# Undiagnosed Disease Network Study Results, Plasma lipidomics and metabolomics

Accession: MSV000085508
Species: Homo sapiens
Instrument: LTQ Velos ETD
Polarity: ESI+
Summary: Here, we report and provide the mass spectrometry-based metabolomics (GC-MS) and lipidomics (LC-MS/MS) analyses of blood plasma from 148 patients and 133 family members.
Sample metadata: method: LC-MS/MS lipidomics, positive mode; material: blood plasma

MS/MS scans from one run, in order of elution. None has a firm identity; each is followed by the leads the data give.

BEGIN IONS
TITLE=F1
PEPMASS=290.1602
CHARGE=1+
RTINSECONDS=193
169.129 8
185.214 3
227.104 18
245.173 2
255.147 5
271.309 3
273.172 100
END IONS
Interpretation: The ion is C13H24NO6+. This scan alone may not settle the call. Much of the strong signal is not assigned to this ion.

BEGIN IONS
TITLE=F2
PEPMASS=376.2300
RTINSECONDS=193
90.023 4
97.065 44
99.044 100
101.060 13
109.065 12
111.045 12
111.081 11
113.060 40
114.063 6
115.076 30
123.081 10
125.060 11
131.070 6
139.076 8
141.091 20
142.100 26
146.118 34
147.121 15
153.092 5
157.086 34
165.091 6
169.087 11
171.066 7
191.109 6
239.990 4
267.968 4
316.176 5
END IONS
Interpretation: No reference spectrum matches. Candidate ion formulas, none certain: C16H35NNaO7+, score 0.80. The first would be C16H35NO7 as [M+Na]+. If C16H35NNaO7+: assigned ions: 171.066 C8H11O4+, 169.087 C9H13O3+, 165.091 C10H13O2+, 157.086 C8H13O3+, 146.118 C7H16NO2+, 141.091 C8H13O2+, 139.076 C8H11O2+, 131.070 C6H11O3+, 125.060 C7H9O2+, 123.081 C8H11O+, 115.076 C6H11O2+, 113.060 C6H9O2+, 111.081 C7H11O+, 111.045 C6H7O2+, 109.065 C7H9O+, 101.060 C5H9O2+, 99.044 C5H7O2+, 97.065 C6H9O+.

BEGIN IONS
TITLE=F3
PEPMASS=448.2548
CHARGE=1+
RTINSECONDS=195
95.049 7 C6H7O+
95.085 20 C7H11+
97.065 100 C6H9O+
99.044 75 C5H7O2+
99.080 14 C6H11O+
101.060 33 C5H9O2+
109.065 41 C7H9O+
109.101 9 C8H13+
111.044 15 C6H7O2+
111.081 23 C7H11O+
113.060 53 C6H9O2+
115.076 91 C6H11O2+
121.101 9 C9H13+
123.081 39 C8H11O+
125.060 23 C7H9O2+
127.075 16 C7H11O2+
131.070 33 C6H11O3+
137.096 10 C9H13O+
139.004 6
139.111 6 C9H15O+
141.091 18 C8H13O2+
143.071 12 C7H11O3+
157.087 23 C8H13O3+
165.091 13 C10H13O2+
169.086 81 C9H13O3+
187.098 13
318.192 13 C15H28NO6+
328.219 5
END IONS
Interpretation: Tentative composition C21H38NO9+.

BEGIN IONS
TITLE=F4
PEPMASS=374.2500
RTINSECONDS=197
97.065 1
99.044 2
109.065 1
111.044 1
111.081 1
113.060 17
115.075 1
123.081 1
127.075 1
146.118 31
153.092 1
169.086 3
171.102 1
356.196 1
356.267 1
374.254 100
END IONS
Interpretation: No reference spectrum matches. No confident formula. Small ions: 146.118 C7H16NO2+, 113.060 C6H9O2+.

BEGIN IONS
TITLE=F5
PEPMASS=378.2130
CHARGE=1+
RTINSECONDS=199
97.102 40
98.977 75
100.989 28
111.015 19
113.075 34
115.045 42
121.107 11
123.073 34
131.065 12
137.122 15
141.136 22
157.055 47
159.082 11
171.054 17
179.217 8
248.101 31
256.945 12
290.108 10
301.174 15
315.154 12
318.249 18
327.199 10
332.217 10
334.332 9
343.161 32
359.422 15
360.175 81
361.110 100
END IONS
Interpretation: Tentative composition C17H32NO8+. This scan alone may not settle the call. Much of the strong signal is not assigned to this ion.

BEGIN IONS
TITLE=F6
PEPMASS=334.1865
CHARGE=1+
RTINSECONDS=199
92.032 17
95.086 17 C7H11+
97.065 100 C6H9O+
99.044 79 C5H7O2+
101.060 48 C5H9O2+
109.065 24 C7H9O+
111.081 28 C7H11O+
113.060 42 C6H9O2+
115.075 45 C6H11O2+
116.890 16
117.054 15
123.081 41 C8H11O+
131.071 46 C6H11O3+
157.087 20 C8H13O3+
169.087 55 C9H13O3+
175.112 16 C12H15O+
187.936 13
215.130 32 C14H17NO+•
230.271 12
316.187 16
END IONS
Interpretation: The ion is C15H28NO7+. This scan alone may not settle the call.

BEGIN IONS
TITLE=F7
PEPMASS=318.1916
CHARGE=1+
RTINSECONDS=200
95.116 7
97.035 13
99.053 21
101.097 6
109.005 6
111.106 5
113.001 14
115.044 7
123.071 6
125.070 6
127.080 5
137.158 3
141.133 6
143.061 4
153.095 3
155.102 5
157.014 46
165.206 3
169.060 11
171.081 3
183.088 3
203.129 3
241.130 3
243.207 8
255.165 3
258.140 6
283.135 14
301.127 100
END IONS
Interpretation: The ion is C15H28NO6+. This scan alone may not settle the call. Much of the strong signal is not assigned to this ion.

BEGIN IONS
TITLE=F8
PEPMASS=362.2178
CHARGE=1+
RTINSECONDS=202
95.048 9 C6H7O+
97.065 64 C6H9O+
99.044 100 C5H7O2+
101.060 42 C5H9O2+
104.993 17
109.065 8 C7H9O+
111.044 7 C6H7O2+
111.080 23 C7H11O+
113.060 42 C6H9O2+
115.076 32 C6H11O2+
123.081 26 C8H11O+
125.060 8 C7H9O2+
131.070 22 C6H11O3+
137.097 8 C9H13O+
141.091 14 C8H13O2+
142.100 7
145.110 5
157.086 24 C8H13O3+
170.817 5
170.984 5
181.122 10 C11H17O2+
204.181 40
212.169 5
248.902 6
264.010 17
271.127 7
301.739 6
336.720 6
END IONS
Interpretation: Likely formula C17H28O7 ([M+NH4]+, ion C17H32NO7+).

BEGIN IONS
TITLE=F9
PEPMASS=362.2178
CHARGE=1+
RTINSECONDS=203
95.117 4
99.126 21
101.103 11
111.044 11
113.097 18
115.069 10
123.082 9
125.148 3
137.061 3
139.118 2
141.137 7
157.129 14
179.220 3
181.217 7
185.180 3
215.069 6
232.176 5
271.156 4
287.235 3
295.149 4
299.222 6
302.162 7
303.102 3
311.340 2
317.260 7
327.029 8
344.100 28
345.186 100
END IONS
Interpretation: The ion is C17H32NO7+. This scan alone may not settle the call.

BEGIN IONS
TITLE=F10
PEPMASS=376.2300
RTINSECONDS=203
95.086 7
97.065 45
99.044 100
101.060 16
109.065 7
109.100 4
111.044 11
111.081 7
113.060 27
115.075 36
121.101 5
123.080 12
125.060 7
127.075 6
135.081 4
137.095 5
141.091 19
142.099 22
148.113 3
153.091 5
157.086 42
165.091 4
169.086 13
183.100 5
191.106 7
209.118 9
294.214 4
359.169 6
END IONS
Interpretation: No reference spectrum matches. Candidate ion formulas, none certain: C16H35NNaO7+, score 0.78. The first would be C16H35NO7 as [M+Na]+. If C16H35NNaO7+: assigned ions: 169.086 C9H13O3+, 157.086 C8H13O3+, 153.091 C9H13O2+, 141.091 C8H13O2+, 135.081 C9H11O+, 127.075 C7H11O2+, 125.060 C7H9O2+, 123.080 C8H11O+, 121.101 C9H13+, 115.075 C6H11O2+, 113.060 C6H9O2+, 111.081 C7H11O+, 111.044 C6H7O2+, 109.065 C7H9O+, 101.060 C5H9O2+, 99.044 C5H7O2+, 97.065 C6H9O+, 95.086 C7H11+.

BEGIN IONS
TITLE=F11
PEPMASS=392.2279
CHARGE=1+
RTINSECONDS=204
95.086 14 C7H11+
97.065 80 C6H9O+
99.044 100 C5H7O2+
101.060 44 C5H9O2+
111.044 19 C6H7O2+
111.081 23 C7H11O+
113.060 80 C6H9O2+
115.075 49 C6H11O2+
119.086 13 C9H11+
123.081 39 C8H11O+
127.076 22 C7H11O2+
131.070 16 C6H11O3+
141.092 19 C8H13O2+
153.090 13
157.086 23 C8H13O3+
169.086 16 C9H13O3+
179.108 14
180.826 11
212.079 17
263.084 11
271.252 12
271.807 12
326.094 11
334.346 10
372.732 11
374.243 17
374.271 18
379.461 13
END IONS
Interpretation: Tentative composition C18H34NO8+.

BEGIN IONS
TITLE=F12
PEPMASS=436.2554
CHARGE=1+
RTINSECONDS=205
95.085 18 C7H11+
97.065 68 C6H9O+
99.044 100 C5H7O2+
99.081 11 C6H11O+
101.060 30 C5H9O2+
105.071 10 C8H9+
111.080 26 C7H11O+
113.060 30 C6H9O2+
115.076 42 C6H11O2+
123.080 33 C8H11O+
125.060 13 C7H9O2+
131.071 18 C6H11O3+
141.091 24 C8H13O2+
141.976 9
157.086 18 C8H13O3+
221.931 10
249.044 10
344.264 9
344.340 9
376.226 11
417.184 15
END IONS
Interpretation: Likely formula C20H34O9 ([M+NH4]+, ion C20H38NO9+). This scan alone may not settle the call.

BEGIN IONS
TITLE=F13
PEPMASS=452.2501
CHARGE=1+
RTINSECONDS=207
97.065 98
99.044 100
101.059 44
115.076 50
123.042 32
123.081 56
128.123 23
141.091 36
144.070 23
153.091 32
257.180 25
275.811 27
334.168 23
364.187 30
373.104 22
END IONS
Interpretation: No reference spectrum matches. No confident formula. Small ions: 141.091 C8H13O2+, 123.081 C8H11O+, 115.076 C6H11O2+, 99.044 C5H7O2+.

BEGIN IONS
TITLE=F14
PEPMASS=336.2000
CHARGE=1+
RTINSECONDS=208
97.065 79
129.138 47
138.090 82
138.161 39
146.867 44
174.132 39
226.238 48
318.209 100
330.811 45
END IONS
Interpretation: Tentative composition C15H30NO7+. This scan alone may not settle the call.

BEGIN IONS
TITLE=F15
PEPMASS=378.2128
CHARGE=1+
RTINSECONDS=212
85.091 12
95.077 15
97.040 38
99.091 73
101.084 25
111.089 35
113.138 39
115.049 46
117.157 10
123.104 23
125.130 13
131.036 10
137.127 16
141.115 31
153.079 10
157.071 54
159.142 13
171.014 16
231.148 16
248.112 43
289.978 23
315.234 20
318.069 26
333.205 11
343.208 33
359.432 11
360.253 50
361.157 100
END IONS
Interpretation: Tentative composition C17H32NO8+. This scan alone may not settle the call. Much of the strong signal is not assigned to this ion.
